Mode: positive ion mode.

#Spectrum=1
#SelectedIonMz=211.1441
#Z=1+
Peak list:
70.0659; 8 <C4H8N+ (loss of C7H11NO2)>,
72.0817; 1,
84.0815; 1 <C5H10N+ (loss of C6H9NO2)>,
85.0404; 1 <C3H5N2O+ (loss of C8H14O)>,
86.0971; 3 <C5H12N+ (loss of C6H7NO2)>,
98.0607; 1,
111.0922; 5 <C6H11N2+ (loss of C5H8O2)>,
113.0350; 2 <C4H5N2O2+ (loss of C7H14)>,
123.0921; 10 <C7H11N2+ (loss of C4H8O2)>,
124.0399; 1 <C6H6NO2+ (loss of C5H13N)>,
125.0240; 1,
127.1237; 2 <C7H15N2+ (loss of C4H4O2)>,
141.1026; 3 <C7H13N2O+ (loss of C4H6O)>,
147.0919; 1 <C9H11N2+ (loss of C2H8O2)>,
149.1078; 1,
150.0914; 1,
151.0973; 1,
155.1183; 1 <C8H15N2O+ (loss of C3H4O)>,
159.0443; 2,
165.1027; 16 <C9H13N2O+ (loss of C2H6O)>,
166.0867; 1 <C9H12NO2+ (loss of C2H7N)>,
168.0499; 7,
168.0780; 1,
169.0982; 2 <C8H13N2O2+ (loss of C3H6)>,
175.0872; 1,
176.1072; 1,
177.0556; 1,
183.0811; 1,
183.1129; 1 <C9H15N2O2+ (loss of C2H4)>,
183.1498; 2 <C10H19N2O+ (loss of CO)>,
193.0978; 3,
194.0818; 2,
194.1176; 1 <C11H16NO2+ (loss of NH3)>,
211.1445; 100 <C11H19N2O2+ precursor>
Interpretation: Likely formula C11H18N2O2 ([M+H]+, ion C11H19N2O2+). Retention time: 421 s.

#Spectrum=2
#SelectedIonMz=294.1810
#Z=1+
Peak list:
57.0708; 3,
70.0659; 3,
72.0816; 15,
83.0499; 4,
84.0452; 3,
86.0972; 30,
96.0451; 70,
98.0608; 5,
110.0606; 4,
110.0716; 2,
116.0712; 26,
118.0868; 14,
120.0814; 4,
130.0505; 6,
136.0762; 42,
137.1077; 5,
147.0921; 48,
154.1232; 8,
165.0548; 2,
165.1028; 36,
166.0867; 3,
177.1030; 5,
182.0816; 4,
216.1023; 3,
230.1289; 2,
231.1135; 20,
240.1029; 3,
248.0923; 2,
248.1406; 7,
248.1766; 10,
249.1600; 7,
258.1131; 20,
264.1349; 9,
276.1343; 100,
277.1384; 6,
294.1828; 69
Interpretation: Mass differences fit CH2O2 to 248.1766. Fragments with one fitting formula: 165.1028 C9H13N2O+, 154.1232 C9H16NO+, 147.0921 C9H11N2+, 136.0762 C8H10NO+, 130.0505 C5H8NO3+, 118.0868 C5H12NO2+, 116.0712 C5H10NO2+, 96.0451 C5H6NO+, 86.0972 C5H12N+, 72.0816 C4H10N+. Commonly read as 136.0762 (tyrosine immonium), 86.0972 (leucine or isoleucine immonium), though other structures fit. Retention time: 422 s.

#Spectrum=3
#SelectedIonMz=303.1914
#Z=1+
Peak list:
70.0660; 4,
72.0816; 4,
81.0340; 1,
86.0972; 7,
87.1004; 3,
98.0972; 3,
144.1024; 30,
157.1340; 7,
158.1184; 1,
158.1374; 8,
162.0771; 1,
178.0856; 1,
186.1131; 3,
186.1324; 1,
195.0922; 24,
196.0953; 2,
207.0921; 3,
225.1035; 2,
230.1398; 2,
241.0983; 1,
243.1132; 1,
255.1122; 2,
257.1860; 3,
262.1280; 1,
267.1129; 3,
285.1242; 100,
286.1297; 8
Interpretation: Ion formula probably C14H27N2O5+. The call may need more than this one scan. Much of the strong signal is not assigned to this ion. Retention time: 422 s.

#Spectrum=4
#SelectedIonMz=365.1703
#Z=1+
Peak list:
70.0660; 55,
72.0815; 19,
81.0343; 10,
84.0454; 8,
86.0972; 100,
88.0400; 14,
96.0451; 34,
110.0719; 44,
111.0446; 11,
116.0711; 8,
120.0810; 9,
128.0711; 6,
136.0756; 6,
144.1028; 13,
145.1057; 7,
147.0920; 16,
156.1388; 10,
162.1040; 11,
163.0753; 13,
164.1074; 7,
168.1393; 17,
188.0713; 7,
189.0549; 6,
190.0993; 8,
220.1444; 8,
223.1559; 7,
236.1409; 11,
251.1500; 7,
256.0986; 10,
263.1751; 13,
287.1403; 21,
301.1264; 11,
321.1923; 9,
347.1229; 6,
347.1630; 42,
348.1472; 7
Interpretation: Fragments with one fitting formula: 168.1393 C10H18NO+, 164.1074 C10H14NO+, 156.1388 C9H18NO+, 147.0920 C9H11N2+, 144.1028 C7H14NO2+, 128.0711 C6H10NO2+, 120.0810 C8H10N+, 116.0711 C5H10NO2+, 111.0446 C6H7O2+, 110.0719 C5H8N3+, 96.0451 C5H6NO+, 88.0400 C3H6NO2+, 86.0972 C5H12N+, 81.0343 C5H5O+, 72.0815 C4H10N+, 70.0660 C4H8N+. Commonly read as 110.0719 (histidine immonium), 86.0972 (leucine or isoleucine immonium), 70.0660 (proline immonium), though other structures fit. Retention time: 422 s.

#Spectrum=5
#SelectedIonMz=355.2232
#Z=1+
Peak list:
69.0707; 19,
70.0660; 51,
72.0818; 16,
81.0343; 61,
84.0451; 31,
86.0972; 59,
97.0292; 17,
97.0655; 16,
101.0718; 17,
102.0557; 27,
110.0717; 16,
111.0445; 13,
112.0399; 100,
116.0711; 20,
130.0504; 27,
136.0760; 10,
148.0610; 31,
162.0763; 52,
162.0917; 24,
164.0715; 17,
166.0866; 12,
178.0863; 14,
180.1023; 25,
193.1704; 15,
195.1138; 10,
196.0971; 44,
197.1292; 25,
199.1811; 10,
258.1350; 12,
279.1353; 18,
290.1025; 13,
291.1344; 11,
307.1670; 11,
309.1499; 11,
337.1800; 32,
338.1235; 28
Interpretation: Mass differences fit C6H10O5 to 193.1704. Fragments with one fitting formula: 148.0610 C5H10NO4+, 136.0760 C8H10NO+, 130.0504 C5H8NO3+, 116.0711 C5H10NO2+, 112.0399 C5H6NO2+, 111.0445 C6H7O2+, 110.0717 C5H8N3+, 102.0557 C4H8NO2+, 101.0718 C4H9N2O+, 97.0655 C6H9O+, 97.0292 C5H5O2+, 86.0972 C5H12N+, 84.0451 C4H6NO+, 81.0343 C5H5O+, 70.0660 C4H8N+, 69.0707 C5H9+. Commonly read as 110.0717 (histidine immonium), 86.0972 (leucine or isoleucine immonium), 84.0451 (glutamate or glutamine fragment), though other structures fit. Tentative formulas, best first: C18H31N2O5+ 0.14. Retention time: 422 s.

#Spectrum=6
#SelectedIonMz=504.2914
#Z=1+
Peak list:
70.0660; 99 <C4H8N+>,
72.0816; 40 <C4H10N+>,
73.0291; 7 <C3H5O2+>,
81.0341; 12 <C5H5O+>,
84.0451; 14 <C4H6NO+>,
84.0814; 9 <C5H10N+>,
86.0972; 57 <C5H12N+>,
97.0290; 11 <C5H5O2+>,
102.0555; 10 <C4H8NO2+>,
110.0720; 34 <C5H8N3+>,
115.0875; 7 <C5H11N2O+>,
116.0713; 43 <C5H10NO2+>,
126.0554; 7 <C6H8NO2+>,
144.1024; 10 <C7H14NO2+>,
156.0772; 11 <C6H10N3O2+>,
164.1073; 12 <C10H14NO+>,
194.1180; 7 <C11H16NO2+>,
196.1335; 13 <C11H18NO2+>,
199.1808; 10 <C11H23N2O+>,
212.1291; 42 <C11H18NO3+>,
213.1228; 8,
230.1396; 85 <C11H20NO4+>,
248.1502; 49 <C11H22NO5+>,
253.1552; 8 <C13H21N2O3+>,
277.1920; 100 <C16H25N2O2+>,
279.1347; 16,
279.2076; 9 <C16H27N2O2+>,
281.1497; 7,
305.1871; 61,
307.2022; 27 <C17H27N2O3+ (loss of C6H15NO6)>,
325.2130; 84 <C17H29N2O4+ (loss of C6H13NO5)>,
335.1980; 10,
343.2228; 27,
353.2067; 14,
458.1429; 14,
486.1429; 29
Interpretation: Likely formula C23H41N3O9 ([M+H]+, ion C23H42N3O9+). Retention time: 422 s.

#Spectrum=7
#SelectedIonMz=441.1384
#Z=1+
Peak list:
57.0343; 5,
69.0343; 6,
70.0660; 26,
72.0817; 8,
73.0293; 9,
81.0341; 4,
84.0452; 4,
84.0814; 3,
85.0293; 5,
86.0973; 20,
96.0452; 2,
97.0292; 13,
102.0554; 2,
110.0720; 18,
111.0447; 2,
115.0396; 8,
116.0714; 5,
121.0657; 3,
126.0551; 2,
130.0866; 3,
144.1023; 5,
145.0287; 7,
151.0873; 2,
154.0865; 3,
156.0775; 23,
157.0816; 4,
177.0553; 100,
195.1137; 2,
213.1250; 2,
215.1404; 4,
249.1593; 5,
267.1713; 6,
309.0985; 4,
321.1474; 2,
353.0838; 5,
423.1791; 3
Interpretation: Fragments with one fitting formula: 156.0775 C6H10N3O2+, 116.0714 C5H10NO2+, 115.0396 C5H7O3+, 110.0720 C5H8N3+, 97.0292 C5H5O2+, 86.0973 C5H12N+, 73.0293 C3H5O2+, 72.0817 C4H10N+, 70.0660 C4H8N+, 69.0343 C4H5O+. Commonly read as 110.0720 (histidine immonium), 86.0973 (leucine or isoleucine immonium), 70.0660 (proline immonium), though other structures fit. Retention time: 422 s.

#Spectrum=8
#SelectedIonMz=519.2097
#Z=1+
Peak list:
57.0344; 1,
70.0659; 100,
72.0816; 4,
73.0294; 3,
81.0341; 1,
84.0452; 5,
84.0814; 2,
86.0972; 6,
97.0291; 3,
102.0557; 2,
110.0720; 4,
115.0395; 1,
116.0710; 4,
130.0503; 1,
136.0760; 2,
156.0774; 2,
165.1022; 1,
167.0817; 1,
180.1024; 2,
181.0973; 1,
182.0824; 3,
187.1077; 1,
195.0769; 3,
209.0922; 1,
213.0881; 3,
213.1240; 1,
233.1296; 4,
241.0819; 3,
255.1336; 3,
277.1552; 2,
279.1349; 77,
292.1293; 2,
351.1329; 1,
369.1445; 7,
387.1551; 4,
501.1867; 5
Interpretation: Fragments with one fitting formula: 86.0972 C5H12N+, 84.0452 C4H6NO+, 70.0659 C4H8N+. Commonly read as 70.0659 (proline immonium), though other structures fit. Tentative formulas, best first: C27H32N2NaO7+ 0.13. Retention time: 422 s.

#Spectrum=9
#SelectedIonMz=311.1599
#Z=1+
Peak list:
70.0660; 28 <C4H8N+>,
72.0816; 19 <C4H10N+>,
81.0340; 7 <C5H5O+>,
84.0452; 9 <C4H6NO+>,
84.0815; 22 <C5H10N+>,
86.0972; 18 <C5H12N+>,
97.0286; 8 <C5H5O2+>,
110.0722; 8,
116.0711; 9 <C5H10NO2+ (loss of C10H13NO3)>,
122.0604; 8 <C7H8NO+ (loss of C8H15NO4)>,
126.0553; 7 <C6H8NO2+ (loss of C9H15NO3)>,
136.0764; 19 <C8H10NO+ (loss of C7H13NO4)>,
138.0558; 8 <C7H8NO2+ (loss of C8H15NO3)>,
150.0917; 54 <C9H12NO+ (loss of C6H11NO4)>,
152.0709; 10 <C8H10NO2+ (loss of C7H13NO3)>,
154.0865; 18 <C8H12NO2+ (loss of C7H11NO3)>,
176.0712; 11 <C10H10NO2+ (loss of C5H13NO3)>,
177.0550; 18 <C10H9O3+ (loss of C5H14N2O2)>,
178.0594; 9,
179.0607; 16 <C12H7N2+ (loss of C3H16O5)>,
180.0657; 8 <C9H10NO3+ (loss of C6H13NO2)>,
184.1087; 10,
196.0967; 8,
197.1290; 28 <C10H17N2O2+ (loss of C5H6O3)>,
198.0757; 9,
238.0505; 22,
245.1077; 26,
247.1443; 15 <C14H19N2O2+ (loss of CH2O2 + H2O)>,
254.0808; 10,
263.1396; 14 <C14H19N2O3+ (loss of CH4O2)>,
265.1210; 11,
265.1551; 33 <C14H21N2O3+ (loss of CH2O2)>,
289.0975; 13,
293.1146; 7,
293.1479; 68,
311.1607; 100 <C15H23N2O5+ precursor>
Interpretation: Ion formula probably C15H23N2O5+. Retention time: 422 s.

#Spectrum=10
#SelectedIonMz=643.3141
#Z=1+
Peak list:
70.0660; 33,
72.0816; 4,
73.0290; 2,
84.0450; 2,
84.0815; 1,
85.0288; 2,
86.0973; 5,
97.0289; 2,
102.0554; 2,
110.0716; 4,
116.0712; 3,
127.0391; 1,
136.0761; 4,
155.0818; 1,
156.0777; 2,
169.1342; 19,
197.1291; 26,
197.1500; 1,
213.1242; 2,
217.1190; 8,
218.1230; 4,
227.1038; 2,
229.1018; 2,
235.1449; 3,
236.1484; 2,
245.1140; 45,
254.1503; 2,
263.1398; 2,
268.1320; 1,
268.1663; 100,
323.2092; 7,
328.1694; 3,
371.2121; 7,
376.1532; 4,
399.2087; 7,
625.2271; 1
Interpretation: Fragments with one fitting formula: 169.1342 C9H17N2O+, 70.0660 C4H8N+. Commonly read as 70.0660 (proline immonium), though other structures fit. Retention time: 422 s.

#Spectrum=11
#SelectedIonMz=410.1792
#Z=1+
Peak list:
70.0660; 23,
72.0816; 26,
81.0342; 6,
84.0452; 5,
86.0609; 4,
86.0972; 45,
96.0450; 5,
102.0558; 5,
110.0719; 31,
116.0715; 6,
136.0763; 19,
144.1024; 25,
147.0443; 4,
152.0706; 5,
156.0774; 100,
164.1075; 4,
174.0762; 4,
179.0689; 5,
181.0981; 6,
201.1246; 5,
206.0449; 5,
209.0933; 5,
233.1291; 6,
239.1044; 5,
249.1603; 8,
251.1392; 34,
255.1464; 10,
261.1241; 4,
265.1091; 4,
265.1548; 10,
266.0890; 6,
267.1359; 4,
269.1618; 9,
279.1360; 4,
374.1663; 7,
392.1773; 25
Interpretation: Fragments with one fitting formula: 156.0774 C6H10N3O2+, 144.1024 C7H14NO2+, 136.0763 C8H10NO+, 116.0715 C5H10NO2+, 110.0719 C5H8N3+, 102.0558 C4H8NO2+, 96.0450 C5H6NO+, 86.0972 C5H12N+, 81.0342 C5H5O+, 72.0816 C4H10N+, 70.0660 C4H8N+. Commonly read as 136.0763 (tyrosine immonium), 110.0719 (histidine immonium), 86.0972 (leucine or isoleucine immonium), though other structures fit. Retention time: 422 s.

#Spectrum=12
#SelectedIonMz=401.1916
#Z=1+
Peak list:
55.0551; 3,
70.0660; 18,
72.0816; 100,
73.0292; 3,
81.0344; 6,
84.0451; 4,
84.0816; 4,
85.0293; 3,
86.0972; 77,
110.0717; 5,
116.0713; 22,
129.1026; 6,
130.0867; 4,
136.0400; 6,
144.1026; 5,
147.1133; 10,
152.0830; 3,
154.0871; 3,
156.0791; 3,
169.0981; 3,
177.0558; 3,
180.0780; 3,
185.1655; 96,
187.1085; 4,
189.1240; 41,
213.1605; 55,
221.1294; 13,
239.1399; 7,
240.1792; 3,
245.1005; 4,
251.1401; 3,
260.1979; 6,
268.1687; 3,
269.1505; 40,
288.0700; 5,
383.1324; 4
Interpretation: Mass differences fit C5H8O4 to 269.1505, C6H12O6 to 221.1294. Tentative formulas, best first: C18H29N2O8+ 0.65. Under C18H29N2O8+: assigned ions: 269.1505 C13H21N2O4+, 239.1399 C12H19N2O3+, 221.1294 C12H17N2O2+, 213.1605 C11H21N2O2+, 189.1240 C8H17N2O3+, 185.1655 C10H21N2O+, 147.1133 C6H15N2O2+, 144.1026 C7H14NO2+, 136.0400 C7H6NO2+, 129.1026 C6H13N2O+, 116.0713 C5H10NO2+, 86.0972 C5H12N+, 84.0816 C5H10N+, 84.0451 C4H6NO+, 81.0344 C5H5O+, 72.0816 C4H10N+, 70.0660 C4H8N+. Retention time: 422 s.

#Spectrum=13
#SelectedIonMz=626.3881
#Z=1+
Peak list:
57.0341; 3,
70.0660; 62 <C4H8N+>,
72.0817; 24 <C4H10N+>,
73.0292; 4,
81.0342; 4 <C5H5O+>,
84.0451; 6 <C4H6NO+>,
84.0813; 3,
85.0291; 5 <C4H5O2+>,
86.0973; 24 <C5H12N+>,
97.0292; 5 <C5H5O2+>,
102.0554; 5 <C4H8NO2+>,
110.0721; 16 <C5H8N3+>,
111.0447; 4,
116.0712; 5 <C5H10NO2+>,
136.0765; 4,
141.1026; 14 <C7H13N2O+>,
147.0772; 6 <C5H11N2O3+>,
156.0774; 7 <C6H10N3O2+>,
169.0979; 49 <C8H13N2O2+>,
169.1337; 3,
171.1136; 5 <C8H15N2O2+>,
185.1656; 36 <C10H21N2O+>,
197.1284; 4,
213.1607; 95 <C11H21N2O2+>,
221.1290; 4,
240.1355; 6 <C11H18N3O3+>,
244.1302; 100 <C10H18N3O4+>,
267.2075; 6 <C15H27N2O2+>,
270.1812; 4,
284.1979; 8 <C14H26N3O3+>,
312.1906; 4,
312.2296; 48 <C16H30N3O3+>,
315.1673; 19 <C13H23N4O5+>,
382.1511; 4,
383.2651; 5 <C18H39O8+>,
608.2347; 4
Interpretation: Ion formula probably C29H52N7O8+. Retention time: 422 s.

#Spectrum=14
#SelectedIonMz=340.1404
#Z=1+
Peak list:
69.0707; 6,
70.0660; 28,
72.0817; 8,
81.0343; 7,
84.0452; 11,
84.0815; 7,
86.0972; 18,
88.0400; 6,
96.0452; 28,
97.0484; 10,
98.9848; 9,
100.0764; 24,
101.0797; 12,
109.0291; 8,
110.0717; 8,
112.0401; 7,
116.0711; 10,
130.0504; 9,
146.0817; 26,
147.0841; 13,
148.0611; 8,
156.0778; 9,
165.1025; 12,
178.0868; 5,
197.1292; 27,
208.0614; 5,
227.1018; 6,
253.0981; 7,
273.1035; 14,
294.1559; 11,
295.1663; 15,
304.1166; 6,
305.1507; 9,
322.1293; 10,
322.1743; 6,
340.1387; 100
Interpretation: Fragments with one fitting formula: 156.0778 C6H10N3O2+, 148.0611 C5H10NO4+, 146.0817 C6H12NO3+, 130.0504 C5H8NO3+, 116.0711 C5H10NO2+, 112.0401 C5H6NO2+, 110.0717 C5H8N3+, 109.0291 C6H5O2+, 100.0764 C5H10NO+, 96.0452 C5H6NO+, 88.0400 C3H6NO2+, 86.0972 C5H12N+, 84.0815 C5H10N+, 84.0452 C4H6NO+, 81.0343 C5H5O+, 70.0660 C4H8N+, 69.0707 C5H9+. Commonly read as 110.0717 (histidine immonium), 86.0972 (leucine or isoleucine immonium), 84.0815 (lysine or pipecolate immonium), though other structures fit. Retention time: 423 s.

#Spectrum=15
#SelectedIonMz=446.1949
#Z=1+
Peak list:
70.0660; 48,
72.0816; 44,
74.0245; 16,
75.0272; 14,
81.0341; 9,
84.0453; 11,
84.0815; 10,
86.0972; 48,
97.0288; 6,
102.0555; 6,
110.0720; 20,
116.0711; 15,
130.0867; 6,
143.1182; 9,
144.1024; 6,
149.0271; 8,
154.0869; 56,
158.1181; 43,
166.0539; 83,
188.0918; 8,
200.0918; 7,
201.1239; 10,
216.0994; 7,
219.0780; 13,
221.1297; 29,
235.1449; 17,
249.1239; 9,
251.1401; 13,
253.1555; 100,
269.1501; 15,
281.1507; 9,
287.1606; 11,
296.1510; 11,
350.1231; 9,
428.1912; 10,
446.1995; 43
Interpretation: Fragments with one fitting formula: 158.1181 C8H16NO2+, 154.0869 C8H12NO2+, 144.1024 C7H14NO2+, 143.1182 C7H15N2O+, 130.0867 C6H12NO2+, 116.0711 C5H10NO2+, 110.0720 C5H8N3+, 102.0555 C4H8NO2+, 97.0288 C5H5O2+, 86.0972 C5H12N+, 84.0815 C5H10N+, 84.0453 C4H6NO+, 81.0341 C5H5O+, 74.0245 C2H4NO2+, 72.0816 C4H10N+, 70.0660 C4H8N+. Commonly read as 110.0720 (histidine immonium), 86.0972 (leucine or isoleucine immonium), 70.0660 (proline immonium), though other structures fit. Tentative formulas, best first: C19H32N3O7S+ 0.48. Retention time: 423 s.

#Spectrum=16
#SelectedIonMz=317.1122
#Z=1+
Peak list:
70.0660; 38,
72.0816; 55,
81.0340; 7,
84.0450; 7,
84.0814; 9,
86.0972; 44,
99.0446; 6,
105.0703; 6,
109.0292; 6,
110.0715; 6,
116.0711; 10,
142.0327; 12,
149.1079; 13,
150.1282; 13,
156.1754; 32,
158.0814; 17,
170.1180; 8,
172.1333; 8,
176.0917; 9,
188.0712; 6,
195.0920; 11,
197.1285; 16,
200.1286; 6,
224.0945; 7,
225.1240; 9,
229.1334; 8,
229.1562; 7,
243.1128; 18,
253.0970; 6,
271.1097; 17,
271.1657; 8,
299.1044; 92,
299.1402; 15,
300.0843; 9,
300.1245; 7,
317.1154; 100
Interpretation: Mass differences fit C2H2O3 to 243.1128. Tentative formulas, best first: C16H17N2O5+ 0.85. If right, neutral C16H16N2O5, [M+H]+. Under C16H17N2O5+: fragments: 299.1044 C16H15N2O4+, 271.1097 C15H15N2O3+, 195.0920 C13H11N2+, 188.0712 C11H10NO2+, 158.0814 C7H12NO3+, 149.1079 C9H13N2+, 116.0711 C5H10NO2+, 109.0292 C6H5O2+, 105.0703 C8H9+, 99.0446 C5H7O2+, 84.0814 C5H10N+, 84.0450 C4H6NO+, 81.0340 C5H5O+, 72.0816 C4H10N+, 70.0660 C4H8N+. Retention time: 423 s.

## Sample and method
Source given for the study: cereal vinegar sediment (food)
MS platform: Q Exactive HF-X
Study design: Untargeted LC-MS/MS profiling of the metabolite composition of cereal vinegar sediment, a precipitate from traditional grain vinegar. Runs are replicate extracts of the same sediment in positive mode; the hepatoprotective mouse study is not part of these runs.
Method: positive mode, HSS T3, Q Exactive HF-X
Material: cereal vinegar sediment
Extract: 80% methanol
Project: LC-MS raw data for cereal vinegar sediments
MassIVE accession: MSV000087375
